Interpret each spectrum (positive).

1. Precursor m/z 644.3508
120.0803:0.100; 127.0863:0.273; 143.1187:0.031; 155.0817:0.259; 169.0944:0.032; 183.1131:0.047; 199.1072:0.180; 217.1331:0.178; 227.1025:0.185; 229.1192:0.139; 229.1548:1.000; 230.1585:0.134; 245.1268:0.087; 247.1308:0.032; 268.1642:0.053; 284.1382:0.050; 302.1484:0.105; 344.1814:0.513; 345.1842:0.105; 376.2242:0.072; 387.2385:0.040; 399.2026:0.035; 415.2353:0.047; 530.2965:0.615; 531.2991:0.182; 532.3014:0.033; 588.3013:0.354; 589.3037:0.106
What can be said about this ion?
Small ions: 155.0817 C7H11N2O2+, 127.0863 C6H11N2O+, 120.0803 C8H10N+. RT = 160 s

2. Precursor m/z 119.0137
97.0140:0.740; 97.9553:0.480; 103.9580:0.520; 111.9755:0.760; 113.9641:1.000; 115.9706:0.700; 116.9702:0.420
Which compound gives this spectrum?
Reads as inorganic or metal-containing ion. (p = 0.65). RT = 771 s

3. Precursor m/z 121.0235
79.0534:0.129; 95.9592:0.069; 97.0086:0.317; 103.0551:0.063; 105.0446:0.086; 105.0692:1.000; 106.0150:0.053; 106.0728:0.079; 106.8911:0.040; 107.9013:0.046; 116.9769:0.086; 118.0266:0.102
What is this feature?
Not annotated. RT = 721 s

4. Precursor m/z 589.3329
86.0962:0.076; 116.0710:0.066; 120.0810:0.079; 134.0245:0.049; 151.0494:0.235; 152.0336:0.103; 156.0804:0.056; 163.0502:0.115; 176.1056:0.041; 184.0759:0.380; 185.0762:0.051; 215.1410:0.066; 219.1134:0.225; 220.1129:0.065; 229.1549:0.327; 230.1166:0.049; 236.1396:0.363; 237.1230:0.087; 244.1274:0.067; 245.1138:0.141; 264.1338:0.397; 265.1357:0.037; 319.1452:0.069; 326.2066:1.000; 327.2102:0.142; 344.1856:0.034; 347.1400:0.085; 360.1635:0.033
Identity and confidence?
Small ions: 120.0810 C8H10N+, 116.0710 C5H10NO2+, 86.0962 C5H12N+. RT = 182 s

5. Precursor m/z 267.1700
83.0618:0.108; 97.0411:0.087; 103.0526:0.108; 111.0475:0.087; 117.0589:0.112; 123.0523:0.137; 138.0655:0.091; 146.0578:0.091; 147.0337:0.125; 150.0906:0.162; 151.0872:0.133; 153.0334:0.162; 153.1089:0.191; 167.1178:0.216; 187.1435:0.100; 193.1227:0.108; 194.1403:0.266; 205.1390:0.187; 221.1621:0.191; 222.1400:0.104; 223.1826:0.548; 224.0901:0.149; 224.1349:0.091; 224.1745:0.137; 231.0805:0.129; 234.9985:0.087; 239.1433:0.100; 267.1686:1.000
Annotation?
Best ion formula, uncertain: C14H23N2O3+. RT = 203 s

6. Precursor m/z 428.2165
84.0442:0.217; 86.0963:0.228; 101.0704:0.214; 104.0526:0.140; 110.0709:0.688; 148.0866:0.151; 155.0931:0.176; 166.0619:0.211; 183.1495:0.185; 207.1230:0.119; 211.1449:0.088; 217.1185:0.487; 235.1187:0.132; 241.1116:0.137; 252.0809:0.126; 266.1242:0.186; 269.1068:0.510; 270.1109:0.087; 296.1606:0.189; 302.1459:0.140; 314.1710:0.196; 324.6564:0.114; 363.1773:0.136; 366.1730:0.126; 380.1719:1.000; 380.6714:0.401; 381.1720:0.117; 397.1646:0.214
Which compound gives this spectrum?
Small ions: 110.0709 C5H8N3+, 86.0963 C5H12N+, 84.0442 C4H6NO+. RT = 135 s

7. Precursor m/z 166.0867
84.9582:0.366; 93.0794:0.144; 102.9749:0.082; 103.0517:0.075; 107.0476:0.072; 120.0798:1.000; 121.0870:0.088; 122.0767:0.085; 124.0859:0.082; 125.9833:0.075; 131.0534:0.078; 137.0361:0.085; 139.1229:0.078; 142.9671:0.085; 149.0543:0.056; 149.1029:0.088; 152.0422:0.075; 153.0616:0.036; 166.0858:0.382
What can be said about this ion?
Precursor loses CH2O2 to 120.0798. Ion C9H12NO2+, likely [M+H]+ of C9H11NO2; structure open. This scan alone may not settle the call. (p = 0.88). RT = 326 s.
Ranked candidates for C9H11NO2 [M+H]+: Phenylalanine, NC(Cc1ccccc1)C(=O)O (0.19); something else (0.81)

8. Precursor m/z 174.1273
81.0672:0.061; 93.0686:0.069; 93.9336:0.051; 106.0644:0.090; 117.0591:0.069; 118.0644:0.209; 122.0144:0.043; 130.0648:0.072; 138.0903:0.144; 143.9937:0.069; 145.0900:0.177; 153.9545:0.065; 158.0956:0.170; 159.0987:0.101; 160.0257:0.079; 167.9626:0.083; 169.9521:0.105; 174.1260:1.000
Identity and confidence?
Precursor loses C4H8 to 118.0644, C5H8 to 106.0644. Ion C12H16N+, likely [M+H]+ of C12H15N; structure open. RT = 230 s

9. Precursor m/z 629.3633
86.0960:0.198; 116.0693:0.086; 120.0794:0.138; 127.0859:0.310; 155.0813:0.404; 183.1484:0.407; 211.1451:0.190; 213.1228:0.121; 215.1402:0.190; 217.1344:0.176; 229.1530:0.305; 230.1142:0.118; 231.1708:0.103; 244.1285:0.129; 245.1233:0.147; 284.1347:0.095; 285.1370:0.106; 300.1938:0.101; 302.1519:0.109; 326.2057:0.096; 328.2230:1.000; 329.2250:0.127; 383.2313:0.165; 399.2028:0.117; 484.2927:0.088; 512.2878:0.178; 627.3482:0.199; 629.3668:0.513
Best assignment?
[M+H]+ of C32H48N6O7; a weak lead is CCC(C)C(NC(=O)C1CCCN1C(=O)C(Cc1ccccc1)NC(=O)C1CCCN1C(=O)CN)C(=O)NC(C(=O)O)C(C)C or something close to it. Likely class: Polypeptides. (p = 0.51). RT = 165 s.
Ranked candidates for C32H48N6O7 [M+H]+: CCC(C)C(NC(=O)C1CCCN1C(=O)C(Cc1ccccc1)NC(=O)C1CCCN1C(=O)CN)C(=O)NC(C(=O)O)C(C)C (0.28); CC(C)CC(NC(=O)C1CCCN1C(=O)C(Cc1ccccc1)NC(=O)C1CCCN1C(=O)CN)C(=O)NC(C(=O)O)C(C)C (in silico) (0.05); something else (0.67)

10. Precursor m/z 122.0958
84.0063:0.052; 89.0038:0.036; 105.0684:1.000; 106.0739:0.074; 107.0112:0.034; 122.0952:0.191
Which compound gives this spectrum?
Precursor loses NH3 to 105.0684. Ion formula C8H12N+; adduct and structure open. This scan alone may not settle the call. RT = 386 s

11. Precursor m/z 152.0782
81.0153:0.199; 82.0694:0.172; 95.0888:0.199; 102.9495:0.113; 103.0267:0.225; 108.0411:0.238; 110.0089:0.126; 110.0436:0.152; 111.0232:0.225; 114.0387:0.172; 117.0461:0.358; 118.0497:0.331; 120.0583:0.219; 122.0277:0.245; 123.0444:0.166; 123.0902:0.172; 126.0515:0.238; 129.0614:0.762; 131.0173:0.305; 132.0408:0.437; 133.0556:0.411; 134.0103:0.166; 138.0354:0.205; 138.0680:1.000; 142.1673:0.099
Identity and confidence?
Unknown. RT = 217 s

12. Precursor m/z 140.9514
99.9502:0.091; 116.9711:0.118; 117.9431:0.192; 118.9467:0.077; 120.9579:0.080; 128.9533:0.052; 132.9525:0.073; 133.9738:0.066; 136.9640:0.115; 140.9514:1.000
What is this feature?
Reads as inorganic or metal-containing ion. (p = 0.65). RT = 731 s

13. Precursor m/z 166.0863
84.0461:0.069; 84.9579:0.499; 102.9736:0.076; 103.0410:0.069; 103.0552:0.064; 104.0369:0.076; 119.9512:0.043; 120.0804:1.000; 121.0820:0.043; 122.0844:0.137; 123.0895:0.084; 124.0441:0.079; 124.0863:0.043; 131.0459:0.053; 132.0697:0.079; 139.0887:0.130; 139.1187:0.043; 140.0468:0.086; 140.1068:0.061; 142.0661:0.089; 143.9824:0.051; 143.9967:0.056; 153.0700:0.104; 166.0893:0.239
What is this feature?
Precursor loses CH2O2 to 120.0804. Ion formula C9H12NO2+; adduct and structure open. (p = 1.00). RT = 282 s.
Ranked candidates: Cinnamic acid, O=C(O)C=Cc1ccccc1 as [M+NH4]+ (0.22); Phenylalanine, NC(Cc1ccccc1)C(=O)O as [M+H]+ (0.09); something else (0.69)

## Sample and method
Organism listed for the study: Escherichia coli
Acquired on: maXis 4G
Extract: solid-phase extraction, methanol eluate
Medium: tryptic soy broth
Material: culture supernatant
Project: AMG Bloom Attack
Keywords: bacteria, cultures, bloom
Accession: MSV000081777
